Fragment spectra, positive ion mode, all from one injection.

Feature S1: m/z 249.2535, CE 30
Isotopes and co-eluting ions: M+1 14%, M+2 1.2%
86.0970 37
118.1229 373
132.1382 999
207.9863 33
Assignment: No formula scored well. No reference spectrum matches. Retention 4.7 min.

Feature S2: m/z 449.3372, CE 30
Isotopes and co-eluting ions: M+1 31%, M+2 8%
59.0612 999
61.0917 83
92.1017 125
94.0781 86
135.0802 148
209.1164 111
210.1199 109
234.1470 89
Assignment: Tentative composition C26H45N2O4+. A better scan would help confirm this. Confidence 0.84. Retention 4.7 min.
Peaks: 135.0802: C9H11O+ | 59.0612: C2H7N2+

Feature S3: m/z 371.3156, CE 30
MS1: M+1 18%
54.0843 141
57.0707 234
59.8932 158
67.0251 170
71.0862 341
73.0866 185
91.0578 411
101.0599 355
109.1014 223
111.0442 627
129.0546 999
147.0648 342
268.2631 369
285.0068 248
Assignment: The ion is C22H43O4+. A better scan would help confirm this. Confidence 0.97. Retention 4.7 min.
Peaks: 147.0648: C6H11O4+ | 129.0546: C6H9O3+ | 111.0442: C6H7O2+ | 109.1014: C8H13+ | 101.0599: C5H9O2+ | 71.0862: C5H11+ | 57.0707: C4H9+

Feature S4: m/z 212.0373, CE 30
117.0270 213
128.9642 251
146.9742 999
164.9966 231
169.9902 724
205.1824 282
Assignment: Reads as iron adduct ion (FeC8H14NO2+). Confidence 0.72. The spectrum may be mixed. Retention 4.7 min.

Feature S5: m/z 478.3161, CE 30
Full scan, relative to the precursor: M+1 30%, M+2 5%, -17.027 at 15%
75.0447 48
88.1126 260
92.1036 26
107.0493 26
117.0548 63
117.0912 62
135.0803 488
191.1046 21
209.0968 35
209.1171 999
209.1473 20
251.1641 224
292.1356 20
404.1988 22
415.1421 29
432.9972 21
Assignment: Tentative composition C27H44NO6+. Confidence 0.81. Retention 4.7 min.
Peaks: 251.1641: C15H23O3+ | 209.1171: C12H17O3+ | 135.0803: C9H11O+ | 117.0912: C6H13O2+ | 117.0548: C5H9O3+ | 75.0447: C3H7O2+

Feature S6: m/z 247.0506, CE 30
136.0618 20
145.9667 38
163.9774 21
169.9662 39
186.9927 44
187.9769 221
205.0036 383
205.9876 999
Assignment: Reads as inorganic or metal-containing ion. Confidence 0.80. Retention 4.7 min.

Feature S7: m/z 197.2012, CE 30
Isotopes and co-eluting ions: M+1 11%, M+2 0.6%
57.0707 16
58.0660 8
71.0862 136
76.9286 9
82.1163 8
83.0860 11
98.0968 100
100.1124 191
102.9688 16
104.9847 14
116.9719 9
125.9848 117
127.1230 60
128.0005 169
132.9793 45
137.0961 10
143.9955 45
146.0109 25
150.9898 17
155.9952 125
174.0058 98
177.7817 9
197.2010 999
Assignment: The ion is C12H25N2+. A better scan would help confirm this. Retention 4.8 min.

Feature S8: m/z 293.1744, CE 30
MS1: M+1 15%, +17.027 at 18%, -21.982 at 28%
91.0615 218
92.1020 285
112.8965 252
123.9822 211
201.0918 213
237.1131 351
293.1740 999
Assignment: Tentative composition C17H25O4+. A better scan would help confirm this. Retention 4.8 min.

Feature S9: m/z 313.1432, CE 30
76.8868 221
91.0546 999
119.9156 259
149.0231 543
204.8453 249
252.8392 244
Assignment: Tentatively Benzyl butyl phthalate, CCCCOC(=O)c1ccccc1C(=O)OCc1ccccc1 or a related isomer (C19H20O4, [M+H]+). Class: Benzene and substituted derivatives. Confidence 0.66. The spectrum may be mixed. Retention 4.8 min.
Peaks: 149.0231: C8H5O3+ | 91.0546: C7H7+
Chance of each structure for C19H20O4 [M+H]+: Benzyl butyl phthalate, CCCCOC(=O)c1ccccc1C(=O)OCc1ccccc1 66% | not listed 34%

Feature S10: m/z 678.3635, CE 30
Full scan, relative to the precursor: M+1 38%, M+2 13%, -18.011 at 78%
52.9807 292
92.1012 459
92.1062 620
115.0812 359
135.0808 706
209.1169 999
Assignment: The ion is C39H52NO9+. A better scan would help confirm this. Some main peaks are unassigned, so the spectrum may be mixed. Retention 4.8 min.

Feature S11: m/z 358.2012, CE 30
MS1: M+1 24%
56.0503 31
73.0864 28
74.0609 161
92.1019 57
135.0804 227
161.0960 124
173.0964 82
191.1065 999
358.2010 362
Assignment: [M+NH4]+ of C21H24O4, probably Bisphenol A diglycidyl ether, CC(C)(c1ccc(OCC2CO2)cc1)c1ccc(OCC2CO2)cc1. Confidence 0.88. Retention 4.8 min.
Peaks: 358.2010: C21H28NO4+ precursor | 191.1065: C12H15O2+ from *C(C)(C)c1ccc(OCC2CO2)cc1 | 173.0964: C12H13O+ | 161.0960: C11H13O+ | 135.0804: C9H11O+
Chance of each structure for C21H24O4 [M+NH4]+: Bisphenol A diglycidyl ether, CC(C)(c1ccc(OCC2CO2)cc1)c1ccc(OCC2CO2)cc1 88% | not listed 12%

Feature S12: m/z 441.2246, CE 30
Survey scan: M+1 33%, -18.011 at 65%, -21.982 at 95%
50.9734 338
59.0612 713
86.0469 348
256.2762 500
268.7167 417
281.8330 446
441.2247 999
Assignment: The ion is C24H34NaO6+. This ion alone may not settle the call. Some main peaks are unassigned, so the spectrum may be mixed. Retention 4.8 min.

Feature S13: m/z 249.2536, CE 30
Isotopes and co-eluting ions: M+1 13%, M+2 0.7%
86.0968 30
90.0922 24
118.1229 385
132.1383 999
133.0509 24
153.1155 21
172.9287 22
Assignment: No formula scored well. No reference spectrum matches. Retention 4.9 min.

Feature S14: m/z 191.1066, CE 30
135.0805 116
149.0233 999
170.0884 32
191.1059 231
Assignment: The ion is C12H15O2+. This ion alone may not settle the call. Some main peaks are unassigned, so the spectrum may be mixed. The spectrum may be mixed. Retention 4.9 min.

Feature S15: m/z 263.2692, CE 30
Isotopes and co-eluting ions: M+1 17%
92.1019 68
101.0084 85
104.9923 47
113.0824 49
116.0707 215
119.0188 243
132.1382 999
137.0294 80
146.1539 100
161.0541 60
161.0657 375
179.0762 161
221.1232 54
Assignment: Tentative composition C14H35N2O2+. Confidence 0.83. Retention 4.9 min.
Peaks: 146.1539: C8H20NO+ | 132.1382: C7H18NO+

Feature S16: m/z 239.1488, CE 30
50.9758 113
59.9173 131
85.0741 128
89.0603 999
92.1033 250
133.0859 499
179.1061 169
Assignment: [M+H]+ of C10H22O6, probably pentaethylene glycol, OCCOCCOCCOCCOCCO. Confidence 0.77. The spectrum may be mixed. Retention 4.9 min.
Peaks: 133.0859: C6H13O3+ from *CCOCCOCCO | 89.0603: C4H9O2+ from *CCOCCO
Chance of each structure for C10H22O6 [M+H]+: pentaethylene glycol, OCCOCCOCCOCCOCCO 77% | not listed 23%

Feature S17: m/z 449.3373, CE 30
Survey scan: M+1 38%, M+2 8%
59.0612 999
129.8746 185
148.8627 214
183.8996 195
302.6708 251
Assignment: Tentative composition C26H45N2O4+. Confidence 0.71. Retention 4.9 min.
Peaks: 59.0612: C2H7N2+
Chance of each structure for C26H41NO4 [M+NH4]+: CC(CCC(=O)NCC(=O)O)C1CCC2C3CC=C4CC(O)CCC4(C)C3CCC12C 14% | not listed 86%

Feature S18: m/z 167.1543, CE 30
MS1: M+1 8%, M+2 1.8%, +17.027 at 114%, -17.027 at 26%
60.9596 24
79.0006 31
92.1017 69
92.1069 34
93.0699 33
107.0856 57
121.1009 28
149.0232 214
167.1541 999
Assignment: The ion is C10H19N2+. This ion alone may not settle the call. Retention 4.9 min.

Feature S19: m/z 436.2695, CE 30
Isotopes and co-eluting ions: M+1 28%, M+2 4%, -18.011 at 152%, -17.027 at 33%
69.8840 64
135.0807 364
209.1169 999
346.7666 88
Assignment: Tentative composition C24H38NO6+. Confidence 0.62. Retention 4.9 min.
Peaks: 209.1169: C12H17O3+ | 135.0807: C9H11O+

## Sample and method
Source: Homo sapiens
Instrument: Thermo Q Exactive Orbitrap
Study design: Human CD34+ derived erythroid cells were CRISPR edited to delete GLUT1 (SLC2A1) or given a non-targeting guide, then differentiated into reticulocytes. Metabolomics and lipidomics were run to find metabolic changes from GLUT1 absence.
Sample: method: lipidomics, positive mode; material: cultured CD34+-derived reticulocytes; extract: MeOH:MeCN:H2O (5:3:2)
Study: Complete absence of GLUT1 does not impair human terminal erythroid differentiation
